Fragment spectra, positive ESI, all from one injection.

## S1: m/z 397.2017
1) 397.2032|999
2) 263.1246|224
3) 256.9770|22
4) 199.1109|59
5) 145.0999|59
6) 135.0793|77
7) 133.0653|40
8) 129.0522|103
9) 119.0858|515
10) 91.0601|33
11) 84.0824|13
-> The ion is C24H29O5+. A better scan would help confirm this. (p = 0.94). Retention 3.0 min.
Chance of each structure for C24H30O6 [M+H-H2O]+: Dimethyldibenzylidene sorbitol, Cc1ccc(C2OC3COC(c4ccc(C)c(C)c4)OC3C(C(O)CO)O2)cc1C (17%); Cc1ccc(C)c(C2OC3COC(c4cc(C)ccc4C)OC3C(C(O)CO)O2)c1 (6%); not listed (77%)

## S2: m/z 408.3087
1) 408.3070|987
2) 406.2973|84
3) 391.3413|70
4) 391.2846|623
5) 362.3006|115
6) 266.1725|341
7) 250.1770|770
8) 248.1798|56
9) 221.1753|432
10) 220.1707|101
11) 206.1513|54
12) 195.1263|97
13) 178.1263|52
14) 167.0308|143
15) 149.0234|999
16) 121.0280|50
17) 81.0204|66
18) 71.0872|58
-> Mass differences fit NH3 to 391.2846. Tentative formulas, best first: C22H43NNaO4+ (74% of fragment height). Retention 3.0 min.

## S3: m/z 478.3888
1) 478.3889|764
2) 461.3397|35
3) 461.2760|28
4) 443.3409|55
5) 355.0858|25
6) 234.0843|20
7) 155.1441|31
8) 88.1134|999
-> The ion is C29H52NO4+. A better scan would help confirm this. Retention 3.0 min.

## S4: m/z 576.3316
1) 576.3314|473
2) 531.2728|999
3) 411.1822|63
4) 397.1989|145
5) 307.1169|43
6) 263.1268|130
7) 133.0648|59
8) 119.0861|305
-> Mass differences fit C2H7N to 531.2728. Fragments with one fitting formula: 119.0861 C9H11+. Tentative formulas, best first: C35H46NO6+ (96% of fragment height). Retention 3.0 min.

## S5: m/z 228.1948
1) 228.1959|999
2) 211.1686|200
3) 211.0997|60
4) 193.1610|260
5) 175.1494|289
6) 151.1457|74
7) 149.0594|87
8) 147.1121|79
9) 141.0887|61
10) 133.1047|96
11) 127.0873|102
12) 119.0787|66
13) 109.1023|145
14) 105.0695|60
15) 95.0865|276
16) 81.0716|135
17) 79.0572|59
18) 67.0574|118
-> Mass differences fit NH3 to 211.1686. Fragments with one fitting formula: 95.0865 C7H11+. Retention 3.0 min.

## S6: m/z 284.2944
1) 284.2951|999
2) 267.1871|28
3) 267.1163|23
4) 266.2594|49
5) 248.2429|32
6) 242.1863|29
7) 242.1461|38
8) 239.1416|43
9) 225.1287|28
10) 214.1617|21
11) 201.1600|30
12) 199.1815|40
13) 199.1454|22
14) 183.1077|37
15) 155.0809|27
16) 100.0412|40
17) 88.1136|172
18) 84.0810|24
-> The ion is C18H38NO+. Retention 3.0 min.

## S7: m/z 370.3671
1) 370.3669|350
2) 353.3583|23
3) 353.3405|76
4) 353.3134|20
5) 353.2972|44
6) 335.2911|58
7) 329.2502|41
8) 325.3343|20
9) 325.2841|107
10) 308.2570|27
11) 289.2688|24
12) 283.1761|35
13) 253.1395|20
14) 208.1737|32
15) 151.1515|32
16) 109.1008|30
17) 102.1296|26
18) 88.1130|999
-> The ion is C23H48NO2+. A better scan would help confirm this. (p = 0.97). Retention 3.0 min.

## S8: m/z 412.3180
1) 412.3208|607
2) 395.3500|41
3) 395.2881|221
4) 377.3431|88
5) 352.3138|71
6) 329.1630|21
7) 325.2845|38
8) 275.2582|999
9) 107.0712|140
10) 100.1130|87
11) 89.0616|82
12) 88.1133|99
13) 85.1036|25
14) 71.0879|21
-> Tentative formulas, best first: C22H42N3O4+ (51% of fragment height). Top candidate: [M+H]+ of C22H41N3O4. Assuming C22H42N3O4+: main product ions: 275.2582 C16H35O3+, 107.0712 C4H11O3+, 100.1130 C6H14N+, 88.1133 C5H14N+. Retention 3.1 min.

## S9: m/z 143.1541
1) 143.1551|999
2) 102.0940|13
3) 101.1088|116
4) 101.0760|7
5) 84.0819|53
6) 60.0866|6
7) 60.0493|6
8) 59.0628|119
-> Mass differences fit C3H9N to 84.0819. Ion formula probably C8H19N2+. This ion alone may not settle the call. Retention 3.1 min.

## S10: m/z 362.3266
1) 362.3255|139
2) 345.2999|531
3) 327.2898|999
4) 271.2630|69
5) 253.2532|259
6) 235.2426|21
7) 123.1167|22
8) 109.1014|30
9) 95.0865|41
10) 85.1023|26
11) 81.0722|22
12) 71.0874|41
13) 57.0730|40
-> Mass differences fit NH3 to 345.2999, H2O + NH3 to 327.2898. Fragment formulas: 345.2999 C20H41O4+, 327.2898 C20H39O3+, 271.2630 C17H35O2+, 253.2532 C17H33O+, 95.0865 C7H11+. Probably MG 17:0, C20H40O4, as [M+NH4]+. (p = 0.83). Retention 3.1 min.

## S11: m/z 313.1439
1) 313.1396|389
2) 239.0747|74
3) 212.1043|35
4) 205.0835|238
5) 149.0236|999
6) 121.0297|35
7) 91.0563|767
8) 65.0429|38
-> The ion is C19H21O4+. A better scan would help confirm this. Retention 3.1 min.

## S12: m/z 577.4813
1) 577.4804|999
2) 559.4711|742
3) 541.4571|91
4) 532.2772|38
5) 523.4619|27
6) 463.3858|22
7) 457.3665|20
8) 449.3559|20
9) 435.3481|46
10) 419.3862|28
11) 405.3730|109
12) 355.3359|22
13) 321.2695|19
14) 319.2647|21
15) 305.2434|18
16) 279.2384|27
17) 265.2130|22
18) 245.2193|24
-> Mass differences fit H2O to 559.4711. Ion formula probably C36H65O5+. A better scan would help confirm this. (p = 0.82). Retention 3.1 min.
Chance of each structure for C36H64O5 [M+H]+: CC1CC(C)(C)C2CCC3(C)C(CCC4C5(C)CCC(C(C)C(O)CC(O)C(O)C(O)CO)C5CCC43C)C2(C)C1 (6%); CC1CC(C)(C)C2CCC3(C)C(CCC4C5(C)CCC(C(C)CC(O)C(O)C(O)C(O)CO)C5CCC43C)C2(C)C1 (3%); CCOC(O)CC1CCC(C2CCC(C)C3C(O)C4C(C)C5(C)C(O)C(C(C)O)C(C)CC5(C)CC4(C)CC23)CC1 (3%); not listed (88%)

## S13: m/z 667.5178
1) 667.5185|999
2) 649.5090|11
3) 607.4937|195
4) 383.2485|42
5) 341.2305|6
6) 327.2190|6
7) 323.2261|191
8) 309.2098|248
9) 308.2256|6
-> Tentative formulas, best first: C38H72N2O5P+ (100% of fragment height). Retention 3.2 min.

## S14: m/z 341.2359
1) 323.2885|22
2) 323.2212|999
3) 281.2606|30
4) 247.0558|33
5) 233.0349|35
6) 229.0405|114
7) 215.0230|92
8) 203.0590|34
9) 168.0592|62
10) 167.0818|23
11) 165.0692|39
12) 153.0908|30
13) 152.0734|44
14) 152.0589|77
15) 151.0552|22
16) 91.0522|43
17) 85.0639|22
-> Likely calcium adduct ion: CaC18H37O3+. (p = 0.53). Retention 3.2 min.

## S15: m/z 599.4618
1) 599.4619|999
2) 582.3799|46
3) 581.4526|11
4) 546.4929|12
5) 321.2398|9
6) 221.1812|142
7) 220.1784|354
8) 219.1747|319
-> Ion formula probably C36H64NaO5+. This ion alone may not settle the call. Retention 3.2 min.

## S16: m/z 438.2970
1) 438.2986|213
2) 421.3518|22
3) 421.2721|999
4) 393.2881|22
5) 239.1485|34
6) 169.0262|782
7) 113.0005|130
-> Mass differences fit NH3 to 421.2721. Tentative formulas, best first: C21H45NO6P+ (83% of fragment height); C26H41NNaO3+ (83% of fragment height). Assuming C21H45NO6P+: main product ions: 421.2721 C21H42O6P+, 169.0262 C4H10O5P+. Retention 3.3 min.

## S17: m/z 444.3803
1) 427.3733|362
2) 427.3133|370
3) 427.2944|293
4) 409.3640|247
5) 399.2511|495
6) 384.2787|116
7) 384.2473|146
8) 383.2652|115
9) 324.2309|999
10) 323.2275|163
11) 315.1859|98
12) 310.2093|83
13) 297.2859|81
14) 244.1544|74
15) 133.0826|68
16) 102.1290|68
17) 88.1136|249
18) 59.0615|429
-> Fragments with one fitting formula: 102.1290 C6H16N+, 59.0615 C2H7N2+. Retention 3.3 min.

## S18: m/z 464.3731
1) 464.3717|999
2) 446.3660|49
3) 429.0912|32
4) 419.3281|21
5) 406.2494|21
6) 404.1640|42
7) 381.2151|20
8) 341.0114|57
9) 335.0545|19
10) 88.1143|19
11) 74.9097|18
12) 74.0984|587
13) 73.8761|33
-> Ion formula probably C28H50NO4+. A better scan would help confirm this. Retention 3.4 min.

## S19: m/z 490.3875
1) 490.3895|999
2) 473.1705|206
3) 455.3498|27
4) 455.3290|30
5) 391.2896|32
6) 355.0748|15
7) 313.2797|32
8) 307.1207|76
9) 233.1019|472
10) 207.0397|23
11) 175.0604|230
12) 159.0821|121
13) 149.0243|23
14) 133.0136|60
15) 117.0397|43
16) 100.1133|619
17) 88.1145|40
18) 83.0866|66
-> Peaks explained: 455.3498 C30H47O3+, 100.1133 C6H14N+, 83.0866 C6H11+. Ion formula probably C30H52NO4+. Retention 3.4 min.

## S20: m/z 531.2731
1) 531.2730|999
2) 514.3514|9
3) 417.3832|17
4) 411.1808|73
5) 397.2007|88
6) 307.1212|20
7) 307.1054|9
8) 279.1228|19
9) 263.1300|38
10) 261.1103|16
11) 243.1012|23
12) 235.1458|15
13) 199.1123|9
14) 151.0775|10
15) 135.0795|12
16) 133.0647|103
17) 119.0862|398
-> Ion formula probably C33H39O6+. This ion alone may not settle the call. (p = 0.86). Retention 3.5 min.

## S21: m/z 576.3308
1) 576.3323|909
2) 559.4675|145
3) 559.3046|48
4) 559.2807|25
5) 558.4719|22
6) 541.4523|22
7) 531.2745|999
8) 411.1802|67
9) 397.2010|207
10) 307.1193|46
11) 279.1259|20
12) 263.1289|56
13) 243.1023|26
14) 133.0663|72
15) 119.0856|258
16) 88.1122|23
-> Mass differences fit C2H7N to 531.2745. Fragments with one fitting formula: 119.0856 C9H11+. Tentative formulas, best first: C35H46NO6+ (71% of fragment height); C28H51NO9P+ (76% of fragment height). Retention 3.5 min.

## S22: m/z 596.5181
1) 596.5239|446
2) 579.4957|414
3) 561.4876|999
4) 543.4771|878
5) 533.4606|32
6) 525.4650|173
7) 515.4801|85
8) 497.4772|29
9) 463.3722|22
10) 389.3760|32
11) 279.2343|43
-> Mass differences fit NH3 to 579.4957. Ion formula probably C36H70NO5+. (p = 0.76). Retention 3.5 min.

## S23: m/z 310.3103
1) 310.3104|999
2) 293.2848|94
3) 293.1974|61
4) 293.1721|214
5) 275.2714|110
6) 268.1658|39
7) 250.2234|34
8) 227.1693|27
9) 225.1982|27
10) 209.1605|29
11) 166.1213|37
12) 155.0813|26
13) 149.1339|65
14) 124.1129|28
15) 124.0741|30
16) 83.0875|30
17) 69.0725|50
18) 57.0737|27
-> Mass differences fit NH3 to 293.2848. Peaks explained: 293.2848 C20H37O+, 149.1339 C11H17+, 124.1129 C8H14N+. Ion formula probably C20H40NO+. Retention 3.6 min.

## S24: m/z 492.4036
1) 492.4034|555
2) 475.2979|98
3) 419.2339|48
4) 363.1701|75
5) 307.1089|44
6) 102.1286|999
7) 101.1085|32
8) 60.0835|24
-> Ion formula probably C28H55NNaO4+. This ion alone may not settle the call. (p = 0.71). Retention 3.6 min.

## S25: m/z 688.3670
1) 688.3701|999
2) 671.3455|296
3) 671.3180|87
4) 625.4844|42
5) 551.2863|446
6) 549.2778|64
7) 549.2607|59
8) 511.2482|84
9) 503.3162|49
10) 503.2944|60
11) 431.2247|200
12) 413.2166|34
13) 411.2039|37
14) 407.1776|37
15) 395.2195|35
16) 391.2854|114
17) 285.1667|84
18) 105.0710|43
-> Mass differences fit NH3 to 671.3455. Fragments with one fitting formula: 105.0710 C8H9+. Retention 3.6 min.

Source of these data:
Sample origin: Homo sapiens
Clinical group: scleroderma, high risk, borderline pulmonary pressures
Method: reversed-phase LC-MS, positive mode, QTOF
Material: plasma
Treatment: peak exercise
Project: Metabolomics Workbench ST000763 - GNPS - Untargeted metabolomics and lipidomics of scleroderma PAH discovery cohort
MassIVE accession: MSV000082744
